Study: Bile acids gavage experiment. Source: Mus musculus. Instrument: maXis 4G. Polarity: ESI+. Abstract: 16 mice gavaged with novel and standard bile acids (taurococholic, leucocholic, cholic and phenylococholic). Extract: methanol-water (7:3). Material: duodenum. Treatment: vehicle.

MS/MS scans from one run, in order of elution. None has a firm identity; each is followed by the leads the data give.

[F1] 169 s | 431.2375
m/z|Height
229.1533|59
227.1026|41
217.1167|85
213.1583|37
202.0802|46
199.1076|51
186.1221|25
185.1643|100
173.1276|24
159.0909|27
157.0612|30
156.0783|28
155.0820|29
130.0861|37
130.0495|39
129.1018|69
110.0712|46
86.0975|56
Fragments with one fitting formula: 159.0909 C10H11N2+, 130.0495 C5H8NO3+, 110.0712 C5H8N3+. Possible markers: 159.0909 (tryptophan immonium), 110.0712 (histidine immonium). No confident formula. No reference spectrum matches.

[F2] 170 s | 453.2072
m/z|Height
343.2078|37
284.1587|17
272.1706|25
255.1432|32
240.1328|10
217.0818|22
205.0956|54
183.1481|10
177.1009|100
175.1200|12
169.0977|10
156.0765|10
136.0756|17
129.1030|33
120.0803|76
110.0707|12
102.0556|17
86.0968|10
Fragments with one fitting formula: 156.0765 C6H10N3O2+, 136.0756 C8H10NO+, 120.0803 C8H10N+, 110.0707 C5H8N3+, 102.0556 C4H8NO2+, 86.0968 C5H12N+. Possible markers: 136.0756 (tyrosine immonium), 120.0803 (phenylalanine immonium). No confident formula. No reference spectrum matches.

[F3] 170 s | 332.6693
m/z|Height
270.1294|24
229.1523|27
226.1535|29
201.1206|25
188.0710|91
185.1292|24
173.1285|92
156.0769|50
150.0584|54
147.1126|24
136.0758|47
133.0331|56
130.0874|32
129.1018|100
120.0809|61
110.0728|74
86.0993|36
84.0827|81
Fragments with one fitting formula: 120.0809 C8H10N+. Possible markers: 120.0809 (phenylalanine immonium). No confident formula. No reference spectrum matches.
